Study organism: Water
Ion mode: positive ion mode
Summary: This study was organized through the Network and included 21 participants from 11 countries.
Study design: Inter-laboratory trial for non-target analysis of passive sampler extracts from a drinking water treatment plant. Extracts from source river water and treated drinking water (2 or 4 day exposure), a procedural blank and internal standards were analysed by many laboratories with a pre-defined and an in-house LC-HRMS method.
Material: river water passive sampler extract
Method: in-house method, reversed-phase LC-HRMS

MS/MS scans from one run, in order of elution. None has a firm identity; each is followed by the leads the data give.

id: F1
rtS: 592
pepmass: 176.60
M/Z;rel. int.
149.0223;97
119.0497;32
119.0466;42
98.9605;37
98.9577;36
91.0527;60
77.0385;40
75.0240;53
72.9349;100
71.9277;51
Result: No confident formula. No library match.

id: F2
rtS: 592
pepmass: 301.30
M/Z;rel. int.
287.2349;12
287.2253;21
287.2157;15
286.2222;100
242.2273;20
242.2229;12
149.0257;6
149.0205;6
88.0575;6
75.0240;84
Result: No confident formula. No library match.

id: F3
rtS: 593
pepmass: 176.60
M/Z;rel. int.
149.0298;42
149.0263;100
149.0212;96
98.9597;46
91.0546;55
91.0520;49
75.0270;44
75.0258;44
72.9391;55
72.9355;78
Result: No confident formula. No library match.

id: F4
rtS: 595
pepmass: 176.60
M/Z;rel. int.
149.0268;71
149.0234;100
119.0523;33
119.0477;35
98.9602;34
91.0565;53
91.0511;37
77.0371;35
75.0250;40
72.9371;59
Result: No confident formula. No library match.

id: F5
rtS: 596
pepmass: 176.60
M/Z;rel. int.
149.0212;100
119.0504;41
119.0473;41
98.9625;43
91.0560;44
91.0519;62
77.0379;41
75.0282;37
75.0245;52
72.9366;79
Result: No confident formula. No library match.

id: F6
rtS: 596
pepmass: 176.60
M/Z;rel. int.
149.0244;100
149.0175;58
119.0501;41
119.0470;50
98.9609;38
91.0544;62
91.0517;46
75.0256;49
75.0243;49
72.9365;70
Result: No confident formula. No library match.

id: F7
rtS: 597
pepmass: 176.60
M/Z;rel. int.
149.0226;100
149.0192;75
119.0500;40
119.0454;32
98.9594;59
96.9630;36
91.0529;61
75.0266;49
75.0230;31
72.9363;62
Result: Reads as inorganic or metal-containing ion. A better scan would help confirm this. Confidence 0.78.

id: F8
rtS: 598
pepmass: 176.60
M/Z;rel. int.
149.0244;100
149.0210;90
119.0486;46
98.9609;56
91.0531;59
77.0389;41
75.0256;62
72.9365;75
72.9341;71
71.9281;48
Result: Reads as inorganic or metal-containing ion. A better scan would help confirm this. Confidence 0.78.

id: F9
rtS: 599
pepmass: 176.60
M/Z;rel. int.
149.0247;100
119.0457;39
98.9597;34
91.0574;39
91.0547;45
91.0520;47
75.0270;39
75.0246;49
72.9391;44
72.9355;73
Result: Reads as inorganic or metal-containing ion. A better scan would help confirm this. Confidence 0.78.

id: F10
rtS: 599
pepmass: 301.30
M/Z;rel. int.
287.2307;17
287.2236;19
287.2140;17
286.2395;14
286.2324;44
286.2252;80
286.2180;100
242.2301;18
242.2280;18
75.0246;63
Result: No confident formula. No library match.

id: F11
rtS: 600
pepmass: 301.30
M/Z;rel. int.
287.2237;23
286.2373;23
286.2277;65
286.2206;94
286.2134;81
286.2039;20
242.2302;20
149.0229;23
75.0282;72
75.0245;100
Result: No confident formula. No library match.

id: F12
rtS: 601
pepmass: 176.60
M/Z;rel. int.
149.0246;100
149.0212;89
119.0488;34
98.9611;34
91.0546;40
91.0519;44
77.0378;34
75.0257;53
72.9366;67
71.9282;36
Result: Reads as inorganic or metal-containing ion. A better scan would help confirm this. Confidence 0.78.

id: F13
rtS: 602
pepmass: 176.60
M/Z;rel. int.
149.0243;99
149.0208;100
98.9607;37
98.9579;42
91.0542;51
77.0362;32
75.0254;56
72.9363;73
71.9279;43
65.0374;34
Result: Reads as inorganic or metal-containing ion. A better scan would help confirm this. Confidence 0.78.

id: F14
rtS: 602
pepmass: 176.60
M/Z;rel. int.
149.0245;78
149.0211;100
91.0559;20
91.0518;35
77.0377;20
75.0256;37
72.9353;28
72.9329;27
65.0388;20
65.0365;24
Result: Reads as inorganic or metal-containing ion. A better scan would help confirm this. Confidence 0.78.

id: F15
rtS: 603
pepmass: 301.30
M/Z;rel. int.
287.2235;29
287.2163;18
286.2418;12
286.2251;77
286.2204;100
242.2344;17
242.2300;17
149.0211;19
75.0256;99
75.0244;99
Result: No confident formula. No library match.

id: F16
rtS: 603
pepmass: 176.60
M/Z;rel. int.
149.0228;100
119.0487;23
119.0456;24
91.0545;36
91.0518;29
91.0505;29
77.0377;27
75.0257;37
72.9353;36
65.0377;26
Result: Reads as inorganic or metal-containing ion. A better scan would help confirm this. Confidence 0.78.

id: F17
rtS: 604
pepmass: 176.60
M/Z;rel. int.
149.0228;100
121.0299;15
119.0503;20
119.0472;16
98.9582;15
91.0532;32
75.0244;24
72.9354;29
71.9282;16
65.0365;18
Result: Reads as inorganic or metal-containing ion. A better scan would help confirm this. Confidence 0.78.

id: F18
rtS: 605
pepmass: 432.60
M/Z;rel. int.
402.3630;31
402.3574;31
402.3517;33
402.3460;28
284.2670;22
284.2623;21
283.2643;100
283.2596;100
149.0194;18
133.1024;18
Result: No confident formula. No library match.

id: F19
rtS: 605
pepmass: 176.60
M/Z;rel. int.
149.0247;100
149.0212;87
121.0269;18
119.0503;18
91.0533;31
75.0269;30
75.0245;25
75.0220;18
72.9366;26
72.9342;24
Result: Reads as inorganic or metal-containing ion. A better scan would help confirm this. Confidence 0.78.

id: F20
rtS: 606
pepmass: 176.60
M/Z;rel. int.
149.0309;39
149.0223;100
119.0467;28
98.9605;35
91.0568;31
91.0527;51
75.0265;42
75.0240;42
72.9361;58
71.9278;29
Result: Reads as inorganic or metal-containing ion. A better scan would help confirm this. Confidence 0.78.

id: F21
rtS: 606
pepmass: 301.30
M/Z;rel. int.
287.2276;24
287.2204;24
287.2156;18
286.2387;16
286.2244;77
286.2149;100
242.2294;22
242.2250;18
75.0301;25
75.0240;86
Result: No confident formula. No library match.

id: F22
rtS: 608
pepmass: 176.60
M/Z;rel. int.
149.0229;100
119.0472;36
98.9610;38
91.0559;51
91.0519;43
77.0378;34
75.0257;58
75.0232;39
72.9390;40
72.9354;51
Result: Reads as inorganic or metal-containing ion. A better scan would help confirm this. Confidence 0.78.

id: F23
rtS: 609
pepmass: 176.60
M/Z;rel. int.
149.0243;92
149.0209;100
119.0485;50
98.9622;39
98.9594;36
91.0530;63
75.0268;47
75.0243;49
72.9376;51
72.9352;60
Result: Reads as inorganic or metal-containing ion. A better scan would help confirm this. Confidence 0.78.

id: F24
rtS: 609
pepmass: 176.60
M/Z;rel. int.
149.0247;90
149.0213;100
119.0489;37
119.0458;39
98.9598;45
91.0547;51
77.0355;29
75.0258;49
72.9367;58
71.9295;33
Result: Reads as inorganic or metal-containing ion. A better scan would help confirm this. Confidence 0.78.

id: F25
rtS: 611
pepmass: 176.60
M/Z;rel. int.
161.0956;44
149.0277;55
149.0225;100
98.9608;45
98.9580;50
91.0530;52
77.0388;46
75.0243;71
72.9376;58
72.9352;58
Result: Reads as inorganic or metal-containing ion. A better scan would help confirm this. Confidence 0.78.

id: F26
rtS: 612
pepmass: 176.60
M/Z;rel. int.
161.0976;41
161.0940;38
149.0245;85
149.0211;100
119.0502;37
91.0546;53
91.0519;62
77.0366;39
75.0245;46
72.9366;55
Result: Reads as inorganic or metal-containing ion. A better scan would help confirm this. Confidence 0.78.

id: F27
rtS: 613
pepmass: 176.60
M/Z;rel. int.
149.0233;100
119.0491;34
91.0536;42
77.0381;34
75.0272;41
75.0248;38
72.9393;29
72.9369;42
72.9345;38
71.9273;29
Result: Reads as inorganic or metal-containing ion. A better scan would help confirm this. Confidence 0.78.

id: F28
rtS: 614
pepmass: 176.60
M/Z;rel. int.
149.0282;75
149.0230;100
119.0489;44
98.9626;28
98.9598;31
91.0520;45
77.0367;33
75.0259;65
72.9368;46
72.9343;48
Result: Reads as inorganic or metal-containing ion. A better scan would help confirm this. Confidence 0.78.

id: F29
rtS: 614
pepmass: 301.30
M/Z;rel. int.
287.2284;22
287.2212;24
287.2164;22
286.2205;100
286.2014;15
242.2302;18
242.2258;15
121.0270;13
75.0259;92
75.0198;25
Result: No confident formula. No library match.

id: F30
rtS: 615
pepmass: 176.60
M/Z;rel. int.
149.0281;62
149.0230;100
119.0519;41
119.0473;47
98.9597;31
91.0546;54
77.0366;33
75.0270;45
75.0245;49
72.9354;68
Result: Reads as inorganic or metal-containing ion. A better scan would help confirm this. Confidence 0.78.

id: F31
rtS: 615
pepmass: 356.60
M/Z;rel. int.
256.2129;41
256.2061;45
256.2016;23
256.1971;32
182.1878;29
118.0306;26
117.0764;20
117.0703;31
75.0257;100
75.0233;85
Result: Low-mass fragments fit 117.0703 C9H9+. No confident formula. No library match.

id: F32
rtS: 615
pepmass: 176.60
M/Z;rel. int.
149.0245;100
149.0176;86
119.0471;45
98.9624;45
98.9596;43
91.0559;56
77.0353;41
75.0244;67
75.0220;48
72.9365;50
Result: Reads as inorganic or metal-containing ion. A better scan would help confirm this. Confidence 0.78.

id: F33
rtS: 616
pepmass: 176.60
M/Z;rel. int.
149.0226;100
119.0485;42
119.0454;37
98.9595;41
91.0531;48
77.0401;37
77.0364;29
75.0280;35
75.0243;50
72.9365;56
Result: Reads as inorganic or metal-containing ion. A better scan would help confirm this. Confidence 0.78.

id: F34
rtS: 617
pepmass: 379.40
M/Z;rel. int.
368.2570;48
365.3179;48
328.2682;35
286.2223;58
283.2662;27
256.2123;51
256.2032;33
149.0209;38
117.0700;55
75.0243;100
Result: Low-mass fragments fit 117.0700 C9H9+. No confident formula. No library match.
